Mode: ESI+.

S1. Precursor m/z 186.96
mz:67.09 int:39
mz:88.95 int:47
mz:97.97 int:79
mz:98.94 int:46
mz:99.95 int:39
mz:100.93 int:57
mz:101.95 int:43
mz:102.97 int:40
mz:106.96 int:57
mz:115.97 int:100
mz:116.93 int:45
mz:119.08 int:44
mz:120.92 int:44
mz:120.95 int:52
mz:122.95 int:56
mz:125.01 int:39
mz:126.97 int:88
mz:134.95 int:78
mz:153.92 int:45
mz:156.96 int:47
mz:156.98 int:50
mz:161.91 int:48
Likely inorganic or metal-containing ion. Estimated probability 0.65. tR 0.8 min.

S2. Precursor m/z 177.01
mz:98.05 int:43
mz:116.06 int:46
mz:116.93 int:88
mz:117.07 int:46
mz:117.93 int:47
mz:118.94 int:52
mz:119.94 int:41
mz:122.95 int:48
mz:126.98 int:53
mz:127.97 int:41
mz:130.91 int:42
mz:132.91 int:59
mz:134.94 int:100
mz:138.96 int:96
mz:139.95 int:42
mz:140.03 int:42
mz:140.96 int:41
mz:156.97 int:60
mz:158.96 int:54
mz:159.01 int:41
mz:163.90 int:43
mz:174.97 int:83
Likely inorganic or metal-containing ion. Estimated probability 0.65. tR 0.8 min.

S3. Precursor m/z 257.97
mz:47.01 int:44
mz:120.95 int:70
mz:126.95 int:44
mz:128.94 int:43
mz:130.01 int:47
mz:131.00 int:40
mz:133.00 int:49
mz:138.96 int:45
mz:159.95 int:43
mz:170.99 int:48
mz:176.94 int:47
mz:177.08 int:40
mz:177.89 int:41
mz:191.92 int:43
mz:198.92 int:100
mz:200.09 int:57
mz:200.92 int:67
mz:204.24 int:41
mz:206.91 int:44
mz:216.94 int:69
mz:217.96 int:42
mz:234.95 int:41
Likely inorganic or metal-containing ion. Estimated probability 0.65. tR 0.8 min.

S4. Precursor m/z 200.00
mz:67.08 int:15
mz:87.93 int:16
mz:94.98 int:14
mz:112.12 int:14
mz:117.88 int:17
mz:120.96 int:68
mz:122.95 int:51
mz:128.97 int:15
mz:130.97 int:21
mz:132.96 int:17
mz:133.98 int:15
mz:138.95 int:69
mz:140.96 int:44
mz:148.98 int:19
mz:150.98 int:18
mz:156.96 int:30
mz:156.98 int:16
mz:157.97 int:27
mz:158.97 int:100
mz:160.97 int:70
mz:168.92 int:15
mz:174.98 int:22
Likely inorganic or metal-containing ion. Estimated probability 0.65. tR 0.9 min.

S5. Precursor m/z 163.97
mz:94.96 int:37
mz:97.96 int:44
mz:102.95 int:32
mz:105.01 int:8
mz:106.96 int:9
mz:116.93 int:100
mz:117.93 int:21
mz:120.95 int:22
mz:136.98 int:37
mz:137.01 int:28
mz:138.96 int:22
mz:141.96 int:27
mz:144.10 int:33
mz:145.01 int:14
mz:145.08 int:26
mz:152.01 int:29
Likely inorganic or metal-containing ion. Estimated probability 0.65. tR 0.9 min.

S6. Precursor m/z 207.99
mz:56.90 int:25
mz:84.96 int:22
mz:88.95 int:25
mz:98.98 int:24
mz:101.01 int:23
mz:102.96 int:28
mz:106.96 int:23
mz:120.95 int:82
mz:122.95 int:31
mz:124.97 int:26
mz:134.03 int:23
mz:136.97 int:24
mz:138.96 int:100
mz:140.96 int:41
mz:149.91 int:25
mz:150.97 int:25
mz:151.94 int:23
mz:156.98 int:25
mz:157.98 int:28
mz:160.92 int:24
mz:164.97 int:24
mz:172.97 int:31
Likely inorganic or metal-containing ion. Estimated probability 0.65. tR 1.0 min.

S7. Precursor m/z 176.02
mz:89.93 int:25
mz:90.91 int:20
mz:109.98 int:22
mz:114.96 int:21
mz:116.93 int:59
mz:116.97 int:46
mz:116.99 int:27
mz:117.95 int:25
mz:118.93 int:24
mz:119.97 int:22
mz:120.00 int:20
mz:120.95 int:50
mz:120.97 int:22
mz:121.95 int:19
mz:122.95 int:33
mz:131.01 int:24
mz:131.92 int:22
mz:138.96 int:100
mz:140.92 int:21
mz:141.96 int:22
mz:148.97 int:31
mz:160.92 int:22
Likely inorganic or metal-containing ion. Estimated probability 0.65. tR 1.0 min.

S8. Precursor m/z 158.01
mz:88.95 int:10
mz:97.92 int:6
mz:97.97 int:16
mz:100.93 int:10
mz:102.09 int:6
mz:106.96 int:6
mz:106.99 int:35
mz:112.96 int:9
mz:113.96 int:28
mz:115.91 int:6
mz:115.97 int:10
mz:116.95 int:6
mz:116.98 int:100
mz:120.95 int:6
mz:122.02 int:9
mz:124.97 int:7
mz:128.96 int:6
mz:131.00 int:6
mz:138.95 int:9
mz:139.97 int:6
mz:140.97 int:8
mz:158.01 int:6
Likely inorganic or metal-containing ion. Estimated probability 0.65. tR 1.0 min.

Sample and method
Organism or sample type: Homo sapiens
Mass spectrometer: maXis
Preparation in this study: Sputum collected in liquid nitrogen dewar; extracted with ethyl acetate and methanol; 1 hour HPLC run on maXis QTOF.
Material: sputum
Clinical group: cystic fibrosis
Method: maXis, HPLC 1 hour
Dataset: HPLC CF Sputa Ex v St May 2014 maxis
